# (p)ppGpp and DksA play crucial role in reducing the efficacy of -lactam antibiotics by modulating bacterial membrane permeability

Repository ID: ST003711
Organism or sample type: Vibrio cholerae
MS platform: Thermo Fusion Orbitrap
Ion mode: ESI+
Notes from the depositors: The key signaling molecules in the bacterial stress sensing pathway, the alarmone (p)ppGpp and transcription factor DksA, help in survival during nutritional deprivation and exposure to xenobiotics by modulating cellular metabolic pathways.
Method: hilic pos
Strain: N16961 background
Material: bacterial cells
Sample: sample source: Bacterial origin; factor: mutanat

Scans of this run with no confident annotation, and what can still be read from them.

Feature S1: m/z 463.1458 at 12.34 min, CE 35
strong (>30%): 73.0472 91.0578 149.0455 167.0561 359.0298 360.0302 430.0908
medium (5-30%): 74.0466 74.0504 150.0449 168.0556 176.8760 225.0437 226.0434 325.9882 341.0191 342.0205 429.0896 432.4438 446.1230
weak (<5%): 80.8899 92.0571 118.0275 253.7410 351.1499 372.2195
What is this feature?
Reads as siloxane background ion.

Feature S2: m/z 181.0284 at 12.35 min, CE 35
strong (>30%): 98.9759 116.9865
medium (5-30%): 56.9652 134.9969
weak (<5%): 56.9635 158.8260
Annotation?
Reads as inorganic or metal-containing ion.

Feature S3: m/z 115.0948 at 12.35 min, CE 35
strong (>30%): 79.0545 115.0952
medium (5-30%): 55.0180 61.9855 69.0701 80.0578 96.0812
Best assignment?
[M+H]+ of C6H11NO; best candidate, uncertain: Caprolactam, OC1=NCCCCC1. What was isolated is the M+1 isotope of that ion. The spectrum may be mixed.

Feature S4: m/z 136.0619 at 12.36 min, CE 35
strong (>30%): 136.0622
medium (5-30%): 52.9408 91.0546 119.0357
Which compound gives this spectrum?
The ion is C5H6N5+. The spectrum may be mixed.

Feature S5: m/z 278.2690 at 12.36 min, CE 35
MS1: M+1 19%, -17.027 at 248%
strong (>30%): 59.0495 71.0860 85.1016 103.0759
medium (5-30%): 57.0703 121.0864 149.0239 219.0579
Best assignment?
Tentatively 1-[2-(2-methoxyethoxy)ethoxy]decane, CCCCCCCCCCOCCOCCOC or a related isomer (C15H32O3, [M+NH4]+). Class: Organooxygen compounds.
Annotated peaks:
  121.0864 = C5H13O3+ (C10H23N lost)
  103.0759 = C5H11O2+ (C10H25NO lost)
  85.1016 = C6H13+ (C9H23NO3 lost)
  71.0860 = C5H11+
  59.0495 = C3H7O+
  57.0703 = C4H9+
Candidates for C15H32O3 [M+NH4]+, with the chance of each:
  1-[2-(2-methoxyethoxy)ethoxy]decane, CCCCCCCCCCOCCOCCOC, p=52%
  2-(1-decoxypropan-2-yloxy)ethanol, CCCCCCCCCCOCC(C)OCCO, p=4%
  not listed, p=44%

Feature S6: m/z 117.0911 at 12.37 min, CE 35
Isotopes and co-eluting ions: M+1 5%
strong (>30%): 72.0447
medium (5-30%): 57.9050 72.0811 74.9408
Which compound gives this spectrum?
Ion C6H13O2+, likely [M+H]+ of C6H12O2; structure open. Much of the strong signal is not assigned to this ion.

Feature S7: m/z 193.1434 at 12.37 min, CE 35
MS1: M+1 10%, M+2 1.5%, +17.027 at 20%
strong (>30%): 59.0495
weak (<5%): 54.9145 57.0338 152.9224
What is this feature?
Ion C9H21O4+, likely [M+H]+ of C9H20O4; structure open.
Annotated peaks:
  59.0495 = C3H7O+ (C6H14O3 lost)
  57.0338 = C3H5O+ (C6H16O3 lost)
Candidates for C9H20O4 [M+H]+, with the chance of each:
  2-[2-(2-hydroxypropoxy)propoxy]propan-1-ol, CC(O)COC(C)COC(C)CO, p=30%
  3-[3-(3-hydroxypropoxy)propoxy]propan-1-ol, OCCCOCCCOCCCO, p=10%
  CC(CO)OCCCOCCCO (in silico), p=3%
  not listed, p=57%

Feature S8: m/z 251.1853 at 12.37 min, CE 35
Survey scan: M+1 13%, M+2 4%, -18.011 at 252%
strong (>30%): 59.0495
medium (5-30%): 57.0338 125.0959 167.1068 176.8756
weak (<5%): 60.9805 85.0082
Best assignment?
[M+H]+ of C12H26O5; best candidate, uncertain: Tetrapropylene glycol, CC(O)COC(C)COC(C)COC(C)CO.
Annotated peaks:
  167.1068 = C10H15O2+ (C2H12O3 lost)
  125.0959 = C8H13O+ (C4H14O4 lost)
  59.0495 = C3H7O+ (C9H20O4 lost)
  57.0338 = C3H5O+ (C9H22O4 lost)
Candidates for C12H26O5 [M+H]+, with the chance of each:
  Tetrapropylene glycol, CC(O)COC(C)COC(C)COC(C)CO, p=52%
  CC(O)COC(C)COCC(C)OCC(C)O, p=6%
  1-[2-[2-(2-hydroxypropoxy)propoxy]propoxy]propan-2-ol, CC(O)COCC(C)OCC(C)OCC(C)O, p=5%
  CC(O)COCC(C)OC(C)COCC(C)O, p=5%
  3-[3-[3-(3-hydroxypropoxy)propoxy]propoxy]propan-1-ol, OCCCOCCCOCCCOCCCO, p=5%
  not listed, p=27%

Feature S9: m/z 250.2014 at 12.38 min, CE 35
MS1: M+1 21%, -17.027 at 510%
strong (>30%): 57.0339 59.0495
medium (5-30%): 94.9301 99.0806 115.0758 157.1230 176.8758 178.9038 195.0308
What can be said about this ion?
Tentative composition C12H28NO4+.
Annotated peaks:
  157.1230 = C9H17O2+ (C3H11NO2 lost)
  115.0758 = C6H11O2+ (C6H17NO2 lost)
  99.0806 = C6H11O+ (C6H17NO3 lost)
  59.0495 = C3H7O+ (C9H21NO3 lost)
  57.0339 = C3H5O+ (C9H23NO3 lost)
Candidates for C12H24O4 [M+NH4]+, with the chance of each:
  C=CCOCC(C)OCC(C)OCC(C)O, p=31%
  2-[2-(2-prop-2-enoxypropoxy)propoxy]propan-1-ol, C=CCOC(C)COC(C)COC(C)CO, p=5%
  not listed, p=64%

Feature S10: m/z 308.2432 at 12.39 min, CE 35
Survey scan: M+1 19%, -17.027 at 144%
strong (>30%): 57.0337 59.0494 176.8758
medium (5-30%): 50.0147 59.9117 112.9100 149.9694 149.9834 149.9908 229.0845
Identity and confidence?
Tentative composition C15H34NO5+. This ion alone may not settle the call. Much of the strong signal is not assigned to this ion.

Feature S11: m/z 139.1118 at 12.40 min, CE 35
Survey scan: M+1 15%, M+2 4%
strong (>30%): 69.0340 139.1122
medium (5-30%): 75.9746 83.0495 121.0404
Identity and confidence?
Ion C9H15O+, likely [M+H]+ of C9H14O; structure open.
Annotated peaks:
  139.1122 = C9H15O+ precursor
  83.0495 = C5H7O+ (C4H8 lost)
  69.0340 = C4H5O+ (C5H10 lost)
Candidates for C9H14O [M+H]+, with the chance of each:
  Isophorone, CC1=CC(=O)CC(C)(C)C1, p=16%
  2-pentylfuran, CCCCCc1ccco1, p=16%
  nona-1,3-dien-1-one, CCCCCC=CC=C=O, p=3%
  not listed, p=65%

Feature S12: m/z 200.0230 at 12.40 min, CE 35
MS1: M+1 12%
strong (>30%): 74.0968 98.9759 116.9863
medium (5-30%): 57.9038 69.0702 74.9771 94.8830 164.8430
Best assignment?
Reads as inorganic or metal-containing ion. This scan alone may not settle the call.

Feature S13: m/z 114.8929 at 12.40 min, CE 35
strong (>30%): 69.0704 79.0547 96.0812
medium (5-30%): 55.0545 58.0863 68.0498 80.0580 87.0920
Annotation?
No formula scored well. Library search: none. The spectrum may be mixed.

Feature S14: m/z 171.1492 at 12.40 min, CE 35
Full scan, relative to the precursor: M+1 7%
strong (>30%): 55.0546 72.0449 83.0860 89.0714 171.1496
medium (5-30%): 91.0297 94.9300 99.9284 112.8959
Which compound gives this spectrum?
[M+H]+ of C9H18N2O; best candidate, uncertain: 3-Cyclohexyl-1,1-dimethylurea, CN(C)C(=O)NC1CCCCC1.
Annotated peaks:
  171.1496 = C9H19N2O+ precursor
  89.0714 = C3H9N2O+ (C6H10 lost)
  83.0860 = C6H11+ (C3H8N2O lost)
  72.0449 = C3H6NO+ (C6H13N lost)
  55.0546 = C4H7+ (C5H12N2O lost)
Candidates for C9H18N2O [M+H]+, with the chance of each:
  3-Cyclohexyl-1,1-dimethylurea, CN(C)C(=O)NC1CCCCC1, p=60%
  N,N,4,4,6-pentamethyl-5,6-dihydro-1,3-oxazin-2-amine, CC1CC(C)(C)N=C(N(C)C)O1, p=5%
  not listed, p=35%

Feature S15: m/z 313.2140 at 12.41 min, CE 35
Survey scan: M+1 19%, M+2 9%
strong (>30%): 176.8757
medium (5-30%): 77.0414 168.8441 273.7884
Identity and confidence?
The ion is C16H34KO3+. This ion alone may not settle the call. Much of the strong signal is not assigned to this ion.

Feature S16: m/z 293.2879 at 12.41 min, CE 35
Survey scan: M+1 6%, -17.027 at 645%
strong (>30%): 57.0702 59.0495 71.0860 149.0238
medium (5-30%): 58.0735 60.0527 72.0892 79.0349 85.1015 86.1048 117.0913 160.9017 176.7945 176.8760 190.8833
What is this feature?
Ion C16H38NO3+, likely [M+NH4]+ of C16H34O3; structure open. What was isolated is the M+1 isotope of that ion.

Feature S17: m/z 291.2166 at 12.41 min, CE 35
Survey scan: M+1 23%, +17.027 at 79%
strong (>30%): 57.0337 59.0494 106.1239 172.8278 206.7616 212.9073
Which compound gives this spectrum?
Tentative composition C15H31O5+. This scan alone may not settle the call. Much of the strong signal is not assigned to this ion.

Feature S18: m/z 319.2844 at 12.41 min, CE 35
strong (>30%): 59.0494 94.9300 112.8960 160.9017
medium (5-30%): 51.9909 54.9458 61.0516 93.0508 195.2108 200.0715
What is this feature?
Tentative composition C18H39O4+. This scan alone may not settle the call. Much of the strong signal is not assigned to this ion. The spectrum may be mixed.

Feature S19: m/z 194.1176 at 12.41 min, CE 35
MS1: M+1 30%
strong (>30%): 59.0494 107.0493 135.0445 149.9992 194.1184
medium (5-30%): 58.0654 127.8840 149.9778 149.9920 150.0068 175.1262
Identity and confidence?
Ion C11H16NO2+, likely [M+H]+ of C11H15NO2; structure open.
Annotated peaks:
  194.1184 = C11H16NO2+ precursor
  135.0445 = C8H7O2+ (C3H9N lost)
  107.0493 = C7H7O+ (C4H9NO lost)
  59.0494 = C3H7O+ (C8H9NO lost)
  58.0654 = C3H8N+ (C8H8O2 lost)
Candidates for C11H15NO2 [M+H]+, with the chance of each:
  Butyl 4-aminobenzoate, CCCCOC(=O)c1ccc(N)cc1, p=18%
  pentyl pyridine-4-carboxylate, CCCCCOC(=O)c1ccncc1, p=3%
  not listed, p=79%
